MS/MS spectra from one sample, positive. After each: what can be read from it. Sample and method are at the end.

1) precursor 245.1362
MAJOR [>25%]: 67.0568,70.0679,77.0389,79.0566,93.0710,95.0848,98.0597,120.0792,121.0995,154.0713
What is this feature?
Fragments with one fitting formula: 93.0710 C7H9+, 77.0389 C6H5+. No confident formula. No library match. tR 814 s.

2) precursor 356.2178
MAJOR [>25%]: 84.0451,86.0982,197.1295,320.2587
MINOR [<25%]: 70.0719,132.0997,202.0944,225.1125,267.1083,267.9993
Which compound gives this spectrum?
Best ion formula, uncertain: C17H30N3O5+. tR 816 s.

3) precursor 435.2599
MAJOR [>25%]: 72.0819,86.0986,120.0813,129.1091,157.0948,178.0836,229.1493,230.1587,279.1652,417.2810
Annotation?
Composition C22H35N4O5+; not identified further. This scan alone may not settle the call. tR 816 s.

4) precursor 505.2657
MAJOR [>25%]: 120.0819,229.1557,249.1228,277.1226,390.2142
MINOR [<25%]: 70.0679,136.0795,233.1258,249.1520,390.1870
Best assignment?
Fragments with one fitting formula: 120.0819 C8H10N+. Commonly read as 120.0819 (phenylalanine immonium), though other structures fit. No confident formula. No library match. tR 817 s.

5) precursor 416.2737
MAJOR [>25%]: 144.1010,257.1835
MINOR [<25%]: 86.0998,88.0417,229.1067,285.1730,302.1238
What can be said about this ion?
C20H38N3O6+; most likely C20H37N3O6 as [M+H]+. No structure assigned. This scan alone may not settle the call. tR 817 s.
Peaks: 285.1730 C18H23NO2+•; 229.1067 C11H17O5+ (loss of C9H21N3O); 144.1010 C7H14NO2+

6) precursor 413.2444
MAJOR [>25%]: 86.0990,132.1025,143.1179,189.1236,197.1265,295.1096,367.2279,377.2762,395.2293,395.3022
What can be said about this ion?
Fragments with one fitting formula: 132.1025 C6H14NO2+. No confident formula. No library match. tR 820 s.

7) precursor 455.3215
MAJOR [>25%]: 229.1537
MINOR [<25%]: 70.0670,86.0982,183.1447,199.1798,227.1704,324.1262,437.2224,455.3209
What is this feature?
C23H43N4O5+; most likely C23H42N4O5 as [M+H]+. No structure assigned. This scan alone may not settle the call. tR 821 s.
Peaks: 455.3209 C23H43N4O5+ (precursor); 229.1537 C11H21N2O3+; 199.1798 C11H23N2O+

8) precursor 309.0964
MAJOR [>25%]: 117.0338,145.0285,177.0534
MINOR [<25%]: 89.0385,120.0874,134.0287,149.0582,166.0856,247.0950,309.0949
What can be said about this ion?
C15H17O7+; most likely C15H16O7 as [M+H]+. No structure assigned. tR 824 s.
Peaks: 309.0949 C15H17O7+ (precursor); 247.0950 C14H15O4+ (loss of CH2O3); 177.0534 C10H9O3+ (loss of C5H8O4); 145.0285 C9H5O2+ (loss of C6H12O5); 117.0338 C8H5O+ (loss of C7H12O6); 89.0385 C7H5+

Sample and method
Source given for the study: vinegar
Acquired on: Agilent 5977B,  TripleTOF5600
This injection: material: commercial vinegar
Dataset: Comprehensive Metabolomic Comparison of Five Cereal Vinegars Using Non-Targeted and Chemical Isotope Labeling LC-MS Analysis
